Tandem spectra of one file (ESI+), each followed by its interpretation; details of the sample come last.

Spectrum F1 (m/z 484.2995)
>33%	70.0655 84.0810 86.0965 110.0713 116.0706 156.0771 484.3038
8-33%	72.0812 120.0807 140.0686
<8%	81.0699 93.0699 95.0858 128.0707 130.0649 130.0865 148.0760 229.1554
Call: Fragments with one fitting formula: 130.0649 C9H8N+, 120.0807 C8H10N+, 116.0706 C5H10NO2+, 95.0858 C7H11+, 93.0699 C7H9+, 86.0965 C5H12N+, 84.0810 C5H10N+, 81.0699 C6H9+, 72.0812 C4H10N+, 70.0655 C4H8N+. Tentative formulas, best first: C24H42N3O7+ (score 0.38, explains 96%). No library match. RT = 160 s

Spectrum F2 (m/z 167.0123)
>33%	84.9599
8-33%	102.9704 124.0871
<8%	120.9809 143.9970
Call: Probably not a sample metabolite as such: calcium adduct ion, CaC5H7N2O2+. RT = 160 s

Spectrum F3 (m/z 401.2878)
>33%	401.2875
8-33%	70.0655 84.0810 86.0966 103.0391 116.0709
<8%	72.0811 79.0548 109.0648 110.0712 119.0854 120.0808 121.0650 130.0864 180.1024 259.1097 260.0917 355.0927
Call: Fragments with one fitting formula: 120.0808 C8H10N+, 119.0854 C9H11+, 116.0709 C5H10NO2+, 103.0391 C4H7O3+, 86.0966 C5H12N+, 84.0810 C5H10N+, 79.0548 C6H7+, 72.0811 C4H10N+, 70.0655 C4H8N+. No confident formula. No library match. RT = 160 s

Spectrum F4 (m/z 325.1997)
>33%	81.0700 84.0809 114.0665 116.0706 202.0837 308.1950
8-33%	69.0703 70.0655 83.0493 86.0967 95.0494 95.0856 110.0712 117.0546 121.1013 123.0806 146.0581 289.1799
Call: Losses from the precursor: 2 H2O to 289.1799. Fragments with one fitting formula: 117.0546 C5H9O3+, 116.0706 C5H10NO2+, 95.0856 C7H11+, 86.0967 C5H12N+, 84.0809 C5H10N+, 81.0700 C6H9+, 70.0655 C4H8N+, 69.0703 C5H9+. No confident formula. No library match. RT = 161 s

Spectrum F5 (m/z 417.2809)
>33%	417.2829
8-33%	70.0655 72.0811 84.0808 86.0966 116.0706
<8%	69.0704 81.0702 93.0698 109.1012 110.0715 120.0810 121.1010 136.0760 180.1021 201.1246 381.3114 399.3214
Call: Fragments with one fitting formula: 120.0810 C8H10N+, 116.0706 C5H10NO2+, 109.1012 C8H13+, 93.0698 C7H9+, 86.0966 C5H12N+, 84.0808 C5H10N+, 81.0702 C6H9+, 72.0811 C4H10N+, 70.0655 C4H8N+, 69.0704 C5H9+. No confident formula. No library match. RT = 161 s

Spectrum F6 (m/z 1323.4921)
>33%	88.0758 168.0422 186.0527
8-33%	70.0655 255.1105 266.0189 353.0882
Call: Fragments with one fitting formula: 88.0758 C4H10NO+, 70.0655 C4H8N+. No confident formula. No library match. RT = 161 s

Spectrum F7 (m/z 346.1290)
>33%	69.0339 [C4H5O+] 70.0655 [C4H8N+] 84.0809 [C5H10N+] 140.0706 [C7H10NO2+] 217.1011 [C17H13+] 301.0156
8-33%	81.0702 [C6H9+] 86.0966 [C5H12N+] 95.0856 [C7H11+] 105.0699 [C8H9+] 107.0854 [C8H11+] 145.1014 [C11H13+] 228.0482 265.0850 [C17H13O3+ (loss of CH7NO3)] 283.1689 293.0811 [C18H13O4+ (loss of 2 H2O + NH3)] 311.0915 [C18H15O5+ (loss of H2O + NH3)] 329.1529
Call: Tentative composition C18H20NO6+. Another ion of the same compound would help confirm this. RT = 162 s

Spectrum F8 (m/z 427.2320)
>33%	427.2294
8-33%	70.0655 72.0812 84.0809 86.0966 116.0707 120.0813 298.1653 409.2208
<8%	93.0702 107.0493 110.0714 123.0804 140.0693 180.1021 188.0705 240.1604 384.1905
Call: Losses from the precursor: H2O to 409.2208. Fragments with one fitting formula: 120.0813 C8H10N+, 116.0707 C5H10NO2+, 93.0702 C7H9+, 86.0966 C5H12N+, 84.0809 C5H10N+, 72.0812 C4H10N+, 70.0655 C4H8N+. Tentative formulas, best first: C23H31N4O4+ (score 0.28, explains 100%). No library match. RT = 161 s

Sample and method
Organism or sample type: Mus musculus
Instrument: Q Exactive
Study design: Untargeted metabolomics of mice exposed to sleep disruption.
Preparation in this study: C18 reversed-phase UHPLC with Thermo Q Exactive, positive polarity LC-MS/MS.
Method: C18 reversed-phase UHPLC, positive mode, Q Exactive
Treatment: sleep disruption (group not specified)
Strain: C57BL/6N
Title: ONR MouseStudy
Tags: Sleep disruption
